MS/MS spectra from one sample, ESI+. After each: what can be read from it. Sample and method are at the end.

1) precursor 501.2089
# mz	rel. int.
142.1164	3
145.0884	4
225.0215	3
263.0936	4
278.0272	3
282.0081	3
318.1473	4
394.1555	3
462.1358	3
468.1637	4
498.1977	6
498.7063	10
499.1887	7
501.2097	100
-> Composition C25H34NaO9+; not identified further. Another ion of the same compound would help confirm this. Retention 3.2 min.

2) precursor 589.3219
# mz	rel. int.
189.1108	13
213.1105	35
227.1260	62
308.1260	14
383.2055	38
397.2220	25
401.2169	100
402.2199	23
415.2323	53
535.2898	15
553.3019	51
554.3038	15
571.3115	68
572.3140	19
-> Tentative composition C29H49O12+. Retention 5.0 min.
Peak formulas, by exact mass: 189.1108 = C9H17O4+; 213.1105 = C11H17O4+; 227.1260 = C12H19O4+; 308.1260 = C16H20O6+•; 383.2055 = C20H31O7+; 397.2220 = C21H33O7+; 401.2169 = C20H33O8+; 415.2323 = C21H35O8+; 535.2898 = C29H43O9+; 553.3019 = C29H45O10+; 571.3115 = C29H47O11+

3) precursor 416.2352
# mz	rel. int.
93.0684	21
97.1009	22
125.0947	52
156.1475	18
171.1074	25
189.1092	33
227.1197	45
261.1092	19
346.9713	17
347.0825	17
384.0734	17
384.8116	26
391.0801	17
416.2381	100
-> By mass alone: 97.1009 C7H13+. Formula: undetermined. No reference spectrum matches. Retention 4.3 min.

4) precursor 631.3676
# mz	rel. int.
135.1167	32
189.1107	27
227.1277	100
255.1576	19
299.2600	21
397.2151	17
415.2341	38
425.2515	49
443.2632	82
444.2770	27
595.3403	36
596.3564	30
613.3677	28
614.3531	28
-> By mass alone: 135.1167 C10H15+. Formula: undetermined. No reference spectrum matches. Retention 5.6 min.

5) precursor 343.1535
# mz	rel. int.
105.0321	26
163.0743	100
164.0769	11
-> Tentatively Di(propylene glycol) dibenzoate, CC(COCC(C)OC(=O)c1ccccc1)OC(=O)c1ccccc1 (C20H22O5, [M+H]+). Likely class: Benzene and substituted derivatives. Retention 5.9 min.
Peak formulas, by exact mass: 163.0743 = C10H11O2+
Chance of each structure for C20H22O5 [M+H]+: Di(propylene glycol) dibenzoate, CC(COCC(C)OC(=O)c1ccccc1)OC(=O)c1ccccc1: 0.61; 2-(2-benzoyloxypropoxy)propyl benzoate, CC(COC(=O)c1ccccc1)OCC(C)OC(=O)c1ccccc1: 0.11; 3-(3-benzoyloxypropoxy)propyl benzoate, O=C(OCCCOCCCOC(=O)c1ccccc1)c1ccccc1: 0.10; 2-(1-benzoyloxypropan-2-yloxy)propyl benzoate, CC(COC(=O)c1ccccc1)OC(C)COC(=O)c1ccccc1: 0.09; not listed: 0.09

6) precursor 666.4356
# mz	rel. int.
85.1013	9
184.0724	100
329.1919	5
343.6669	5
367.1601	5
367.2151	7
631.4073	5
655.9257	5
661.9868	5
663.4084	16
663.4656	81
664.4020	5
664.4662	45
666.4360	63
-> Tentative composition C33H65NO10P+. Retention 6.4 min.

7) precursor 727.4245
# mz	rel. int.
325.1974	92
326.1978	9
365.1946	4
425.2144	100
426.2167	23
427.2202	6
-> Tentative composition C36H64NaO13+. Another ion of the same compound would help confirm this. Retention 6.7 min.
Peak formulas, by exact mass: 325.1974 = C16H30NaO5+

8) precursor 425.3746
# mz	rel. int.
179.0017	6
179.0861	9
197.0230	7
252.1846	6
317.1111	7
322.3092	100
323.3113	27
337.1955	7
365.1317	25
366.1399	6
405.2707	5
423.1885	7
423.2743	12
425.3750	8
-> Tentative composition C25H49N2O3+. Likely class: Carboxylic acids and derivatives. Retention 6.0 min.
Peak formulas, by exact mass: 322.3092 = C21H40NO+; 425.3750 = precursor
Chance of each structure for C25H48N2O3 [M+H]+: CCCCCCCCC=CCCCCCCCC(=O)NCCC[N+](C)(C)CC(=O)[O-]: 0.44; not listed: 0.56

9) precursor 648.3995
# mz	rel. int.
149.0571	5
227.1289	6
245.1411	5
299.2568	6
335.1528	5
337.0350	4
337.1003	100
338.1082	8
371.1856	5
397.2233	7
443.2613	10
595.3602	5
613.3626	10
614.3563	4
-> Tentative composition C38H54N3O6+. Another ion of the same compound would help confirm this. Retention 5.6 min.
Peak formulas, by exact mass: 299.2568 = C18H35O3+; 335.1528 = C24H19N2+; 371.1856 = C22H27O5+; 613.3626 = C38H49N2O5+; 614.3563 = C37H48N3O5+

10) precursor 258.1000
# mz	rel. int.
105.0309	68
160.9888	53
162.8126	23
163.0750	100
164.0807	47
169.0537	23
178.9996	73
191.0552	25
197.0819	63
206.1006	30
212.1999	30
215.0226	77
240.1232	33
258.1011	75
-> Formula: undetermined. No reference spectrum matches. Retention 4.1 min.

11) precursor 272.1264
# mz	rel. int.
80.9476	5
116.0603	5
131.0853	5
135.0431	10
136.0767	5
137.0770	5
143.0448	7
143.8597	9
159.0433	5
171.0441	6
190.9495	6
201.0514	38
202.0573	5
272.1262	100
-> Tentative composition C16H18NO3+. Retention 4.5 min.

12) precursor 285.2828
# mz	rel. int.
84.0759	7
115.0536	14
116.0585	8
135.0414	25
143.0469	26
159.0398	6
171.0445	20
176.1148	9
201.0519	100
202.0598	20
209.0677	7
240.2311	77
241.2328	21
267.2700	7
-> Formula: undetermined. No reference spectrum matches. Retention 5.1 min.

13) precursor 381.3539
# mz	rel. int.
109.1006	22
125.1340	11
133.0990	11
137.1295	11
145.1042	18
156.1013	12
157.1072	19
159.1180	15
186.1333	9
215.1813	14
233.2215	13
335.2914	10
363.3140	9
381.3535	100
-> By mass alone: 109.1006 C8H13+. Formula: undetermined. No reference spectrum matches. Retention 6.8 min.

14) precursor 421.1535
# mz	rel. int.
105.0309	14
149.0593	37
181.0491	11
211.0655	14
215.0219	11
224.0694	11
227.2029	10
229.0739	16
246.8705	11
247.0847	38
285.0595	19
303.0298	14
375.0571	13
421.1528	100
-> Formula candidates: C19H25N4O5S+ (74% of fragment height). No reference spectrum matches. Retention 3.3 min.

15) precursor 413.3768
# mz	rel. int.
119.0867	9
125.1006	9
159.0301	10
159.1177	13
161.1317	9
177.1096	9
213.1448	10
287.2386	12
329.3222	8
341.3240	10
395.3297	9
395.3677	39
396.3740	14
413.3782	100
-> Composition C29H49O+; not identified further. Retention 6.8 min.

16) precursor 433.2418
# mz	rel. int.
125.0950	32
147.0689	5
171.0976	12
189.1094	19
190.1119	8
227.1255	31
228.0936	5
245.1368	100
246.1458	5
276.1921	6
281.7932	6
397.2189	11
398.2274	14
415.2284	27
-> Tentative composition C21H37O9+. Retention 4.3 min.
Peak formulas, by exact mass: 125.0950 = C8H13O+; 245.1368 = C12H21O5+; 397.2189 = C21H33O7+; 398.2274 = C21H34O7+•

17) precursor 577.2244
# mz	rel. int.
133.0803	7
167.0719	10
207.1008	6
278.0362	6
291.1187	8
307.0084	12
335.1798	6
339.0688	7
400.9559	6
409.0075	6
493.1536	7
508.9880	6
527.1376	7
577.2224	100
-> Tentative composition C27H38NaO12+. Another ion of the same compound would help confirm this. Retention 3.1 min.

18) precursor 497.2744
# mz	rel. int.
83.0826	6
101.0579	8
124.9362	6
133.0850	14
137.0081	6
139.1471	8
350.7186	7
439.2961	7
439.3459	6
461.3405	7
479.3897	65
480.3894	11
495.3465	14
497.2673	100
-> By mass alone: 139.1471 C10H19+. Formula: undetermined. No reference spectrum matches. Retention 6.9 min.

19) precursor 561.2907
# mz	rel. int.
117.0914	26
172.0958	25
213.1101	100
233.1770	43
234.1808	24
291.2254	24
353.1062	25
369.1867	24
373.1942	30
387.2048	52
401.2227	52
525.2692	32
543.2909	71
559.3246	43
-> Neutral losses: 2 H2O to 525.2692. By mass alone: 117.0914 C6H13O2+. Formula: undetermined. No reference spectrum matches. Retention 4.7 min.

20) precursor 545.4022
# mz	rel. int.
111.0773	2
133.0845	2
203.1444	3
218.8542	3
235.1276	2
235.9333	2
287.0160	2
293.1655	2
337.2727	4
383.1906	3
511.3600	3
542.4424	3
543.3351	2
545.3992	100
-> Tentative composition C28H58NaO8+. Another ion of the same compound would help confirm this. Retention 6.8 min.

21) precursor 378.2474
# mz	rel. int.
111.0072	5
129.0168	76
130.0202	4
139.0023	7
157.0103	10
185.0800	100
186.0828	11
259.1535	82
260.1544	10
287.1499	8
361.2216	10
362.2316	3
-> Tentative composition C18H36NO7+. Another ion of the same compound would help confirm this. Retention 6.3 min.
Peak formulas, by exact mass: 111.0072 = C5H3O3+; 185.0800 = C9H13O4+; 259.1535 = C13H23O5+; 361.2216 = C18H33O7+

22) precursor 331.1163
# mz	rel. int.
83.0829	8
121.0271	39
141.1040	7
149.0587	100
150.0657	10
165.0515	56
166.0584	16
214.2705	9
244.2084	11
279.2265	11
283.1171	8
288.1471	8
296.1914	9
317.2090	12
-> Tentative composition C18H19O6+. This scan alone may not settle the call. Retention 4.6 min.

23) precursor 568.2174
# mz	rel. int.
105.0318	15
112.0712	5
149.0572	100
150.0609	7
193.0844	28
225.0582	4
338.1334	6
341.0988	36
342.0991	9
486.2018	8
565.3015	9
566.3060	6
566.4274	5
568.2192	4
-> Tentative composition C30H34NO10+. Another ion of the same compound would help confirm this. Much of the strong signal is not assigned to this ion. Retention 6.0 min.

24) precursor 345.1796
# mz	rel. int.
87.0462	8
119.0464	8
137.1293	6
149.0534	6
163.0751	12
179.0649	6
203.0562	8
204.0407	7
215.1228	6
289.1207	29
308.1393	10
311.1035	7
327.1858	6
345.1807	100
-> Tentative composition C15H31NaO5P+. Another ion of the same compound would help confirm this. Retention 5.8 min.

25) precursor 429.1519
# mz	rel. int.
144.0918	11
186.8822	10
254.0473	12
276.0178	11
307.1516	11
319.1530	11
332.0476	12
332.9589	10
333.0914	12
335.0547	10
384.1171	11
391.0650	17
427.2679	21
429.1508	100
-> Tentative composition C22H26ClN4OS+. This scan alone may not settle the call. Retention 3.2 min.

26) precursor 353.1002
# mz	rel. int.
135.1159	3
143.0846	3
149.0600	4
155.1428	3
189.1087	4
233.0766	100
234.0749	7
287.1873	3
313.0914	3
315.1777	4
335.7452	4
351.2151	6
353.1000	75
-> C18H18NaO6+; most likely C18H18O6 as [M+Na]+. No structure assigned. This scan alone may not settle the call. Retention 5.5 min.
Peak formulas, by exact mass: 149.0600 = C9H9O2+; 233.0766 = C11H14NaO4+; 353.1000 = precursor
Chance of each structure for C18H18O6 [M+Na]+: O=C(OCCOCCOC(=O)c1ccccc1O)c1ccccc1 (in silico): 0.14; not listed: 0.86

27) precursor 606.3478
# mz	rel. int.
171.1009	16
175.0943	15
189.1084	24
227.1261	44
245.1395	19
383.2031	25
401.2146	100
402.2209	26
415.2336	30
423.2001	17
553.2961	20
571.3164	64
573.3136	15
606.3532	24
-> Tentative composition C29H52NO12+. Retention 5.0 min.
Peak formulas, by exact mass: 171.1009 = C9H15O3+; 227.1261 = C12H19O4+; 245.1395 = C15H19NO2+•; 383.2031 = C20H31O7+; 401.2146 = C20H33O8+; 415.2336 = C21H35O8+; 553.2961 = C29H45O10+; 573.3136 = C28H47NO11+•; 606.3532 = precursor

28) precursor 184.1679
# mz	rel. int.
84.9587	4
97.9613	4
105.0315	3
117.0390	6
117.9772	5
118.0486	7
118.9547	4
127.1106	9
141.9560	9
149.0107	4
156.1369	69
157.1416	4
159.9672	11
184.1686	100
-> Neutral losses: C2H4 to 156.1369. Formula: undetermined. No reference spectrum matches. Retention 3.3 min.

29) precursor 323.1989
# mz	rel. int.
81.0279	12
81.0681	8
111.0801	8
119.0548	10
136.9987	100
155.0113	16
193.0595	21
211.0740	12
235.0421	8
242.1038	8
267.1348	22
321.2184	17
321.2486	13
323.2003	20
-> Tentatively butyl 3-dibutoxyphosphorylpropanoate, CCCCOC(=O)CCP(=O)(OCCCC)OCCCC (C15H31O5P, [M+H]+). Likely class: Organic phosphonic acids and derivatives. This scan alone may not settle the call. Retention 5.8 min.
Peak formulas, by exact mass: 111.0801 = C7H11O+; 136.9987 = C3H6O4P+; 267.1348 = C11H24O5P+; 323.2003 = precursor
Chance of each structure for C15H31O5P [M+H]+: butyl 3-dibutoxyphosphorylpropanoate, CCCCOC(=O)CCP(=O)(OCCCC)OCCCC: 0.65; not listed: 0.35

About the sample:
Sample origin: Homo sapiens
MS platform: maXis
Study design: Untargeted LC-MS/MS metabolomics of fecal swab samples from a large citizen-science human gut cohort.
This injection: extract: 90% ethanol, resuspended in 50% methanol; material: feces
Study: AmericanGut3K dataset
Tags: Fecal
